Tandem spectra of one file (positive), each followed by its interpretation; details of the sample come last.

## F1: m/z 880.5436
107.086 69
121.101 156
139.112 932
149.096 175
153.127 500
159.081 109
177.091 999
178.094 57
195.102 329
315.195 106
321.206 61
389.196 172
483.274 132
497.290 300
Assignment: By mass alone: 153.127 C10H17O+, 149.096 C10H13O+, 139.112 C9H15O+, 121.101 C9H13+, 107.086 C8H11+. Retention time: 418 s.

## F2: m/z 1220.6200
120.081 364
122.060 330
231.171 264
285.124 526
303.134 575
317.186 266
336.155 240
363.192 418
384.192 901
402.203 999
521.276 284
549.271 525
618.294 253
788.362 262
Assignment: By mass alone: 122.060 C7H8NO+, 120.081 C8H10N+. Retention time: 411 s.

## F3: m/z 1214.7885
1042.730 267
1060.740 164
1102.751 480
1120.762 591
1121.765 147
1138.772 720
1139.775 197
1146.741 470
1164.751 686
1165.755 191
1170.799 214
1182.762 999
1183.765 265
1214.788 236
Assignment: Mass differences fit CH4O to 1182.762, CO2 to 1170.799. Retention time: 386 s.

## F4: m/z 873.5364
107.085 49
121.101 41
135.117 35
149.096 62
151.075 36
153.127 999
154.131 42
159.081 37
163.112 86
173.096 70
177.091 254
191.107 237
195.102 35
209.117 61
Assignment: By mass alone: 163.112 C11H15O+, 153.127 C10H17O+, 149.096 C10H13O+. Retention time: 417 s.

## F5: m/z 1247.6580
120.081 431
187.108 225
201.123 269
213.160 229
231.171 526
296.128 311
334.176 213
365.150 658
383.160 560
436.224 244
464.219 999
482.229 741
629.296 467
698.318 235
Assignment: By mass alone: 120.081 C8H10N+. Retention time: 405 s.

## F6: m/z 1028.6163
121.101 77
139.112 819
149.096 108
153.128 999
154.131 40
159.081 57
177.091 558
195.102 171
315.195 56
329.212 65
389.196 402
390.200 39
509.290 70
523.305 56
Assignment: [M+NH4]+ of C53H86O18; a weak lead is Efomycin G, CCC1C(C)OC(O)(C(C)C(O)C(C)C2OC(=O)C=CC=CC(C)C(C(C)C(O)C(C)C3(O)CC(OC4CC(O)C(O)C(C)O4)C(C)C(C)O3)OC(=O)C=CC=CC2C)CC1OC1CC(O)C(O)C(C)O1 or something close to it. Retention time: 406 s.
Assigned peaks: 121.101 = C9H13+ | 139.112 = C9H15O+ | 149.096 = C10H13O+ | 153.128 = C10H17O+ | 159.081 = C11H11O+ | 177.091 = C11H13O2+ | 195.102 = C11H15O3+ | 315.195 = C20H27O3+ | 329.212 = C21H29O3+ | 389.196 = C22H29O6+ | 509.290 = C31H41O6+
Candidates for C53H86O18 [M+NH4]+, with the chance of each: Efomycin G, CCC1C(C)OC(O)(C(C)C(O)C(C)C2OC(=O)C=CC=CC(C)C(C(C)C(O)C(C)C3(O)CC(OC4CC(O)C(O)C(C)O4)C(C)C(C)O3)OC(=O)C=CC=CC2C)CC1OC1CC(O)C(O)C(C)O1, p=26% | CCC1C(C)OC(O)(C(C)C(O)C(C)C2OC(=O)C=CC=CC(C)C(C(C)C(O)C(C)C3(O)CC(OC4CC(O)C(O)C(C)O4)C(CC)C(C)O3)OC(=O)C=CC=CC2C)CC1OC1CC(O)C(O)CO1, p=5% | something else, p=69%

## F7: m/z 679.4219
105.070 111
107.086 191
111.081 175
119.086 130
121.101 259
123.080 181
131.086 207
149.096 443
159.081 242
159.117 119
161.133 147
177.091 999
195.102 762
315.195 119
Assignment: Candidate ion formulas, none certain: C41H59O8+ (100% of fragment height). By mass alone: 161.133 C12H17+, 159.117 C12H15+, 149.096 C10H13O+, 131.086 C10H11+, 123.080 C8H11O+, 121.101 C9H13+, 119.086 C9H11+, 111.081 C7H11O+, 107.086 C8H11+, 105.070 C8H9+. Retention time: 419 s.

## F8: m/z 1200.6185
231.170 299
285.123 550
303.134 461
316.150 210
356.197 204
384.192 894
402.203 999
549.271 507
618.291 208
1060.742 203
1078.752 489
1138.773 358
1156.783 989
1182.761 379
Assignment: Not annotated. Retention time: 397 s.

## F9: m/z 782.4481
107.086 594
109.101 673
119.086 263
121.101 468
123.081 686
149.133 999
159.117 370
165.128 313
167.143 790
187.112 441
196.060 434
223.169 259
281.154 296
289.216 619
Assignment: By mass alone: 167.143 C11H19O+, 165.128 C11H17O+, 159.117 C12H15+, 149.133 C11H17+, 123.081 C8H11O+, 121.101 C9H13+, 119.086 C9H11+, 109.101 C8H13+, 107.086 C8H11+. Retention time: 407 s.

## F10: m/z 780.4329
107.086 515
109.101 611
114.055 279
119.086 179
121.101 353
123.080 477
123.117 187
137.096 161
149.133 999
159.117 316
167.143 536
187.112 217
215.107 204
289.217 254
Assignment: By mass alone: 167.143 C11H19O+, 159.117 C12H15+, 149.133 C11H17+, 137.096 C9H13O+, 123.117 C9H15+, 123.080 C8H11O+, 121.101 C9H13+, 119.086 C9H11+, 114.055 C5H8NO2+, 109.101 C8H13+, 107.086 C8H11+. Retention time: 421 s.

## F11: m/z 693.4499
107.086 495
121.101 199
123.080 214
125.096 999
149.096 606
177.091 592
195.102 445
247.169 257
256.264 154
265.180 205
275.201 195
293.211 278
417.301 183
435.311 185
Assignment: Candidate ion formulas, none certain: C39H66O8P+ (96% of fragment height). If right, neutral C39H65O8P, [M+H]+. Under C39H66O8P+: peaks explained: 435.311 C26H43O5+, 417.301 C26H41O4+, 293.211 C18H29O3+, 275.201 C18H27O2+, 265.180 C16H25O3+, 247.169 C16H23O2+, 195.102 C11H15O3+, 177.091 C11H13O2+, 149.096 C10H13O+, 125.096 C8H13O+, 123.080 C8H11O+, 121.101 C9H13+, 107.086 C8H11+. Retention time: 426 s.

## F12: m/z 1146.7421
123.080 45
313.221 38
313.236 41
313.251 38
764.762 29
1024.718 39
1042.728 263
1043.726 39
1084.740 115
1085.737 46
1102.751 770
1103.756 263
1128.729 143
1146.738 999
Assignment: Mass differences fit CO2 to 1102.751. By mass alone: 123.080 C8H11O+. Retention time: 419 s.

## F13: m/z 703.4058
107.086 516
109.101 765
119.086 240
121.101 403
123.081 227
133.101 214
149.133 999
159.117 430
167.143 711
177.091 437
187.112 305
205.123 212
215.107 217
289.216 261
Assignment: Likely formula C39H58O11 ([M+H]+, ion C39H59O11+). Retention time: 392 s.
Assigned peaks: 107.086 = C8H11+ | 109.101 = C8H13+ | 119.086 = C9H11+ | 121.101 = C9H13+ | 123.081 = C8H11O+ | 133.101 = C10H13+ | 149.133 = C11H17+ | 159.117 = C12H15+ | 167.143 = C11H19O+ | 177.091 = C11H13O2+ | 187.112 = C13H15O+ | 205.123 = C13H17O2+ | 215.107 = C14H15O2+ | 289.216 = C19H29O2+

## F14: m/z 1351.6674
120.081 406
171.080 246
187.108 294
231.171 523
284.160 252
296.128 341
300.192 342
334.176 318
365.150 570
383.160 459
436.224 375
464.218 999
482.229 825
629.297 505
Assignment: By mass alone: 120.081 C8H10N+. Retention time: 392 s.

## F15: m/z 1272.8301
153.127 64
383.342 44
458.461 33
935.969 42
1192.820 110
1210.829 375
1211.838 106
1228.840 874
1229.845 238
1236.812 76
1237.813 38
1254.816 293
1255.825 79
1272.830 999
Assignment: Mass differences fit CO2 to 1228.840. By mass alone: 153.127 C10H17O+. Retention time: 413 s.

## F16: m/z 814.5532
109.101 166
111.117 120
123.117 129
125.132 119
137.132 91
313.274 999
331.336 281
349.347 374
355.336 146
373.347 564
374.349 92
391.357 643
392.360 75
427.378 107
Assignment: By mass alone: 137.132 C10H17+, 125.132 C9H17+, 123.117 C9H15+, 111.117 C8H15+, 109.101 C8H13+. Retention time: 411 s.

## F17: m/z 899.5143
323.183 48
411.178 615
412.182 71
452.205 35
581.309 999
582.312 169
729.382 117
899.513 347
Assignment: [M+Na]+ of C48H76O14; best candidate, uncertain: CCC(C=CC(=O)C(C)C(O)C(C)C1OC(=O)C=CC=CC(C)C(C(C)C(O)C(C)C2(O)CC(OC3CC(O)C(O)C(C)O3)C(CC)C(C)O2)OC(=O)C=CC=CC1C)C(C)O. Retention time: 427 s.
Assigned peaks: 323.183 = C16H28NaO5+ | 411.178 = C22H28NaO6+ | 581.309 = C32H46NaO8+ | 729.382 = C38H58NaO12+ loss of C10H18O2 | 899.513 = C48H76NaO14+ precursor
Candidates for C48H76O14 [M+Na]+, with the chance of each: CCC(C=CC(=O)C(C)C(O)C(C)C1OC(=O)C=CC=CC(C)C(C(C)C(O)C(C)C2(O)CC(OC3CC(O)C(O)C(C)O3)C(CC)C(C)O2)OC(=O)C=CC=CC1C)C(C)O, p=50% | something else, p=50%

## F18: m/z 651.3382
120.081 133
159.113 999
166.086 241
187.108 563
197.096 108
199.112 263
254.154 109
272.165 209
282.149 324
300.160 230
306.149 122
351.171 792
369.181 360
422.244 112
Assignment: By mass alone: 166.086 C9H12NO2+, 159.113 C7H15N2O2+, 120.081 C8H10N+. Retention time: 382 s.

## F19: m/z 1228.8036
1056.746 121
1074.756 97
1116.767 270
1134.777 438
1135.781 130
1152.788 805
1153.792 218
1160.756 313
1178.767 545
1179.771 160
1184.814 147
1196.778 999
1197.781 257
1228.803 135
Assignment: Mass differences fit CH4O to 1196.778, CO2 to 1184.814. Retention time: 394 s.

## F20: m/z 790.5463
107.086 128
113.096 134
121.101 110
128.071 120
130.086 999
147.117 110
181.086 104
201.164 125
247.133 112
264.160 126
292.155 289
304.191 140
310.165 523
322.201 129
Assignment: By mass alone: 147.117 C11H15+, 130.086 C6H12NO2+, 128.071 C6H10NO2+, 121.101 C9H13+, 113.096 C7H13O+, 107.086 C8H11+. Retention time: 403 s.

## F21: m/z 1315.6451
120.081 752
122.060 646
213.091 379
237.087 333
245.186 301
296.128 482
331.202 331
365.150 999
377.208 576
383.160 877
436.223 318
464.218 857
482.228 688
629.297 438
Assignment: By mass alone: 122.060 C7H8NO+, 120.081 C8H10N+. Retention time: 385 s.

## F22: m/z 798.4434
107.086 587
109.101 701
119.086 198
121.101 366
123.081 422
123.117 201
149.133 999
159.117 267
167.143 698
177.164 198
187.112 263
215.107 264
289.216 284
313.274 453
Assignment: By mass alone: 167.143 C11H19O+, 159.117 C12H15+, 149.133 C11H17+, 123.117 C9H15+, 123.081 C8H11O+, 121.101 C9H13+, 119.086 C9H11+, 109.101 C8H13+, 107.086 C8H11+. Retention time: 425 s.

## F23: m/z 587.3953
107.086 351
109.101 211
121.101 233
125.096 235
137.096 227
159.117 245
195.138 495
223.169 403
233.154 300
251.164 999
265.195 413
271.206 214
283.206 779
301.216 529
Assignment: Best ion formula, uncertain: C35H55O7+. Retention time: 420 s.
Assigned peaks: 107.086 = C8H11+ | 109.101 = C8H13+ | 121.101 = C9H13+ | 125.096 = C8H13O+ | 137.096 = C9H13O+ | 159.117 = C12H15+ | 195.138 = C12H19O2+ | 223.169 = C14H23O2+ | 233.154 = C15H21O2+ | 251.164 = C15H23O3+ | 265.195 = C20H25+ | 271.206 = C19H27O+ | 283.206 = C20H27O+ | 301.216 = C20H29O2+

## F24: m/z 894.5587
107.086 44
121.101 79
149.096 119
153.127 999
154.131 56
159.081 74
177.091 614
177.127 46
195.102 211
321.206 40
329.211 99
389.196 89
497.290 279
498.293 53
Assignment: [M+NH4]+ of C48H76O14; a weak lead is CCC(C=CC(=O)C(C)C(O)C(C)C1OC(=O)C=CC=CC(C)C(C(C)C(O)C(C)C2(O)CC(OC3CC(O)C(O)C(C)O3)C(CC)C(C)O2)OC(=O)C=CC=CC1C)C(C)O or something close to it. Retention time: 428 s.
Assigned peaks: 107.086 = C8H11+ | 121.101 = C9H13+ | 149.096 = C10H13O+ | 153.127 = C10H17O+ | 159.081 = C11H11O+ | 177.091 = C11H13O2+ | 177.127 = C12H17O+ | 195.102 = C11H15O3+ | 321.206 = C19H29O4+ | 329.211 = C21H29O3+ | 389.196 = C22H29O6+ | 497.290 = C30H41O6+
Candidates for C48H76O14 [M+NH4]+, with the chance of each: CCC(C=CC(=O)C(C)C(O)C(C)C1OC(=O)C=CC=CC(C)C(C(C)C(O)C(C)C2(O)CC(OC3CC(O)C(O)C(C)O3)C(CC)C(C)O2)OC(=O)C=CC=CC1C)C(C)O, p=29% | something else, p=71%

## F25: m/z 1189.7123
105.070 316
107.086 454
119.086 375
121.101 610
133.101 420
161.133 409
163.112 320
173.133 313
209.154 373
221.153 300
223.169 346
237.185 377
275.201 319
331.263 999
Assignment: By mass alone: 173.133 C13H17+, 163.112 C11H15O+, 161.133 C12H17+, 133.101 C10H13+, 121.101 C9H13+, 119.086 C9H11+, 107.086 C8H11+, 105.070 C8H9+. Retention time: 421 s.

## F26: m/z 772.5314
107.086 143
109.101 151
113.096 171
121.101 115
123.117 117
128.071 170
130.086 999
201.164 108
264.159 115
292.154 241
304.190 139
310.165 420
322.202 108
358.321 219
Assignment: By mass alone: 130.086 C6H12NO2+, 128.071 C6H10NO2+, 123.117 C9H15+, 121.101 C9H13+, 113.096 C7H13O+, 109.101 C8H13+, 107.086 C8H11+. Retention time: 398 s.

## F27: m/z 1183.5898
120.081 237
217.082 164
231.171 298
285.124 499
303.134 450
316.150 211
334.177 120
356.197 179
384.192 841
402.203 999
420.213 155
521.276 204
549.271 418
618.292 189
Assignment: By mass alone: 120.081 C8H10N+. Retention time: 397 s.

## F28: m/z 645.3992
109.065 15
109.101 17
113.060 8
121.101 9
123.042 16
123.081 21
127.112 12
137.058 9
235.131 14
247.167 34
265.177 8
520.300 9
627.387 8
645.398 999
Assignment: Candidate ion formulas, none certain: C35H58NaO9+ (92% of fragment height). By mass alone: 127.112 C8H15O+, 123.081 C8H11O+, 121.101 C9H13+, 113.060 C6H9O2+, 109.101 C8H13+, 109.065 C7H9O+. Retention time: 420 s.

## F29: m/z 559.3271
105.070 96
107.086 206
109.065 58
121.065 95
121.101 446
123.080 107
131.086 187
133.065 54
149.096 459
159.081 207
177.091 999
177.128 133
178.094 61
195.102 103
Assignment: Best ion formula, uncertain: C32H47O8+. Another ion of the same compound would help confirm this. Retention time: 427 s.
Assigned peaks: 105.070 = C8H9+ | 107.086 = C8H11+ | 109.065 = C7H9O+ | 121.065 = C8H9O+ | 121.101 = C9H13+ | 123.080 = C8H11O+ | 131.086 = C10H11+ | 133.065 = C9H9O+ | 149.096 = C10H13O+ | 159.081 = C11H11O+ | 177.091 = C11H13O2+ | 177.128 = C12H17O+ | 195.102 = C11H15O3+

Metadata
Organism: Streptomyces sp.
Acquired on: Q Exactive
Run details: medium: ISP-2 agar; time: 14 days; material: culture extract; extract: methanol; method: C18 reversed phase, positive mode DDA, Q Exactive
Dataset: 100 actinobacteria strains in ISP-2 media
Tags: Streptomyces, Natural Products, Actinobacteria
